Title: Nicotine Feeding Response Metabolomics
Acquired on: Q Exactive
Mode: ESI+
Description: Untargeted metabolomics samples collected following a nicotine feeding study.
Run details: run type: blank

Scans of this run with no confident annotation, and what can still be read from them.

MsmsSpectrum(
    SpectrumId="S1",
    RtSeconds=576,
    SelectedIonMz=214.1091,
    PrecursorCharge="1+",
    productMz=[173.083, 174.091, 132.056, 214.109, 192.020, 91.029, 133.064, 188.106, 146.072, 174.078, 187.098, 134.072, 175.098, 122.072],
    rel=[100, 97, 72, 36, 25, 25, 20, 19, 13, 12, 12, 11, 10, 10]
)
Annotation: The ion is C11H12N5+. This scan alone may not settle the call. Estimated probability 0.94.
Annotated peaks: 91.029 C5H3N2+; 122.072 C6H8N3+ loss of C5H4N2; 132.056 C7H6N3+ loss of C4H6N2; 133.064 C7H7N3+•; 134.072 C7H8N3+ loss of C4H4N2; 146.072 C8H8N3+ loss of C3H4N2; 173.083 C9H9N4+ loss of C2H3N; 174.078 C8H8N5+ loss of C3H4; 174.091 C9H10N4+•; 175.098 C9H11N4+ loss of C2HN; 187.098 C10H11N4+ loss of HCN; 188.106 C10H12N4+•; 214.109 C11H12N5+ precursor

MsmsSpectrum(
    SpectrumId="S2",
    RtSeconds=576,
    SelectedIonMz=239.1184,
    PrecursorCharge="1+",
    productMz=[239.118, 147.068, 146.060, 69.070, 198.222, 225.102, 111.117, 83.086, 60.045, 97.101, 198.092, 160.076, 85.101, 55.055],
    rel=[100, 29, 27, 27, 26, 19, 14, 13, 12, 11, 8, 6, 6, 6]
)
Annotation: Best ion formula, uncertain: C15H15N2O+. This spectrum alone may not be enough to confirm it. Estimated probability 0.84.
Annotated peaks: 55.055 C4H7+; 60.045 C2H6NO+; 69.070 C5H9+; 146.060 C9H8NO+ loss of C6H7N; 147.068 C9H9NO+•; 160.076 C10H10NO+ loss of C5H5N; 198.092 C13H12NO+ loss of C2H3N; 225.102 C14H13N2O+ loss of CH2; 239.118 C15H15N2O+ precursor

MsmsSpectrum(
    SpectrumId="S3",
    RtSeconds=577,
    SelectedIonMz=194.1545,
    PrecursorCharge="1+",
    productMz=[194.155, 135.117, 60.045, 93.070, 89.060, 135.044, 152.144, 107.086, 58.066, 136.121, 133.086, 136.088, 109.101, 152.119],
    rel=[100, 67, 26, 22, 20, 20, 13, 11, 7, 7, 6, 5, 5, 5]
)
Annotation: Ion C12H20NO+, likely [M+H]+ of C12H19NO; structure open. Estimated probability 0.83.
Annotated peaks: 58.066 C3H8N+; 60.045 C2H6NO+; 93.070 C7H9+; 107.086 C8H11+ loss of C4H9NO; 109.101 C8H13+ loss of C4H7NO; 135.117 C10H15+ loss of C2H5NO; 152.144 C10H18N+ loss of C2H2O; 194.155 C12H20NO+ precursor
Candidates for C12H19NO [M+H]+, with the chance of each: N-(1-adamantyl)acetamide, CC(=O)NC12CC3CC(CC(C3)C1)C2 (0.06); N-(4,7,7-trimethyl-3-bicyclo[4.1.0]hept-4-enyl)acetamide, CC(=O)NC1CC2C(C=C1C)C2(C)C (0.04); other (0.90)

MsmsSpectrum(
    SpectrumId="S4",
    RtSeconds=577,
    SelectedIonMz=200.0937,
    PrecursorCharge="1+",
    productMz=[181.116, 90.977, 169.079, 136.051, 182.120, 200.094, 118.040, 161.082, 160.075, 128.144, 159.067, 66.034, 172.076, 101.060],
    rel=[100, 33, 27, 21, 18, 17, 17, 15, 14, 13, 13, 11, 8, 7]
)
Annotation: Best ion formula, uncertain: C10H10N5+. This spectrum alone may not be enough to confirm it. Some main peaks are unassigned, so the spectrum may be mixed.

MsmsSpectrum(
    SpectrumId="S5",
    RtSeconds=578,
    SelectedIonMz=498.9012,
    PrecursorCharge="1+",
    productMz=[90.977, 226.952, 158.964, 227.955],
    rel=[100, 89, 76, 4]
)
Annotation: Probably not a sample metabolite as such: salt cluster ion, C7H3O10F6Na6+. Estimated probability 0.96.

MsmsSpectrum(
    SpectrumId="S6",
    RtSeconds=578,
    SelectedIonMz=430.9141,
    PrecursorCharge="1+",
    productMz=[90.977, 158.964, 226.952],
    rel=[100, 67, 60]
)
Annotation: Probably not a sample metabolite as such: salt cluster ion, C6H6O12Na7+. Estimated probability 0.84.

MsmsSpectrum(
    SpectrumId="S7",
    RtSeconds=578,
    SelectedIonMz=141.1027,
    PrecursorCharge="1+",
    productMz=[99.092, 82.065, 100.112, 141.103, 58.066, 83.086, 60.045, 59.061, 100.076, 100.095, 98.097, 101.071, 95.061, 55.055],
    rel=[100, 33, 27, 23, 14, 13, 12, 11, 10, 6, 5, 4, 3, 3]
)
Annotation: Ion C7H13N2O+, likely [M+H]+ of C7H12N2O; structure open. Estimated probability 0.84.
Annotated peaks: 58.066 C3H8N+ loss of C4H5NO; 59.061 C2H7N2+ loss of C5H6O; 60.045 C2H6NO+ loss of C5H7N; 82.065 C5H8N+ loss of C2H5NO; 83.086 C6H11+ loss of CH2N2O; 98.097 C6H12N+ loss of HNCO; 99.092 C5H11N2+ loss of C2H2O; 100.076 C5H10NO+ loss of C2H3N; 141.103 C7H13N2O+ precursor

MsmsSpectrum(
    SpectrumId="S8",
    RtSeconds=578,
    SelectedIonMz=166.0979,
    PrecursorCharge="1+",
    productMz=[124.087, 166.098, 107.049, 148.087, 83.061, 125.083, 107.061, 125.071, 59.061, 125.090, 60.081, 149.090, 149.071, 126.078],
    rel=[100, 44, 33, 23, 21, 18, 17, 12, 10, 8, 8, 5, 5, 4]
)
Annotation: Best ion formula, uncertain: C8H12N3O+. Estimated probability 0.70.
Annotated peaks: 59.061 C2H7N2+; 83.061 C4H7N2+ loss of C4H5NO; 107.049 C7H7O+ loss of CH5N3; 107.061 C6H7N2+ loss of C2H5NO; 124.087 C6H10N3+ loss of C2H2O; 125.071 C6H9N2O+ loss of C2H3N; 148.087 C8H10N3+ loss of H2O; 149.071 C8H9N2O+ loss of NH3; 166.098 C8H12N3O+ precursor

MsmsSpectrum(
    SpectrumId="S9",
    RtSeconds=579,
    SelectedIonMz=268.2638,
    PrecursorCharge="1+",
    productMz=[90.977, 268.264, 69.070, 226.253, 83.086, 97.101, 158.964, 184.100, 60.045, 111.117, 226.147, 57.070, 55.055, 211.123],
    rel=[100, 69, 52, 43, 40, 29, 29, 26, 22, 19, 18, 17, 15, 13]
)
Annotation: Best ion formula, uncertain: C17H34NO+. Estimated probability 0.80.
Annotated peaks: 55.055 C4H7+; 57.070 C4H9+; 60.045 C2H6NO+; 69.070 C5H9+; 83.086 C6H11+; 97.101 C7H13+; 111.117 C8H15+; 226.253 C15H32N+ loss of C2H2O; 268.264 C17H34NO+ precursor
Candidates for C17H33NO [M+H]+, with the chance of each: N-[(E)-pentadec-2-enyl]acetamide, CCCCCCCCCCCCC=CCNC(C)=O (0.20); other (0.80)

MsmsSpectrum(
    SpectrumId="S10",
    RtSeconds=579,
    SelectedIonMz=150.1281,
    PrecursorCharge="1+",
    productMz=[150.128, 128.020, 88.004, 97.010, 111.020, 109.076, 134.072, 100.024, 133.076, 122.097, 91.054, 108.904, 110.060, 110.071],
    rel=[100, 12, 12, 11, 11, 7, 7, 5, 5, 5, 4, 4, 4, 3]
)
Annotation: Best ion formula, uncertain: C10H16N+. This scan alone may not settle the call.

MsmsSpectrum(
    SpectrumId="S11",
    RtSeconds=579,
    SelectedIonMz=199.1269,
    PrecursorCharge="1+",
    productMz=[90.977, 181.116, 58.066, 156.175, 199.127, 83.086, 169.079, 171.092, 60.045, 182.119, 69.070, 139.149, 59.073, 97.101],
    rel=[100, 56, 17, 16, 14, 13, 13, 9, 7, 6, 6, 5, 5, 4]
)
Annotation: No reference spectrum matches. Formula: undetermined. Precursor loses H2O to 181.116. Low-mass fragments fit 83.086 C6H11+, 69.070 C5H9+, 58.066 C3H8N+.

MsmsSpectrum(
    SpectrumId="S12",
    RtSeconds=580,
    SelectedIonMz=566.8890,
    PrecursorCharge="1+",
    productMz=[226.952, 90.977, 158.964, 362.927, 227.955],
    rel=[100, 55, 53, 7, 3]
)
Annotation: Reads as inorganic or metal-containing ion. Estimated probability 0.80.

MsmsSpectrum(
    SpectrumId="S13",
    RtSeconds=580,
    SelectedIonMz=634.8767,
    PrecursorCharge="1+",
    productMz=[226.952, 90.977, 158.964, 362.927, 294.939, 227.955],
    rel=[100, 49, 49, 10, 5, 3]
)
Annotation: Reads as inorganic or metal-containing ion. Estimated probability 0.80.

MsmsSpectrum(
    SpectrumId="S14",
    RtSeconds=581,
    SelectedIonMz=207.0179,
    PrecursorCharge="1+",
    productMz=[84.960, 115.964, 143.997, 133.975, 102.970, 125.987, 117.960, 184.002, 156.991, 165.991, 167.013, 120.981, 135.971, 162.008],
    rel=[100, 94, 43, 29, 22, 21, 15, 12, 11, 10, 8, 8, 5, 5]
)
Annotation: Reads as inorganic or metal-containing ion. Estimated probability 0.80.

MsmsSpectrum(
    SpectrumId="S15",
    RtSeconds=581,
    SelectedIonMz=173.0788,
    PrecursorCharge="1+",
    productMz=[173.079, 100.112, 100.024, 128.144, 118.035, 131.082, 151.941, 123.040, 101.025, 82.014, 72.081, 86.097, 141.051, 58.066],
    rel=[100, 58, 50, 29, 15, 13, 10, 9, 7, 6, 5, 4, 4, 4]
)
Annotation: Best ion formula, uncertain: C6H14NaO4+. This spectrum alone may not be enough to confirm it. Some main peaks are unassigned, so the spectrum may be mixed.
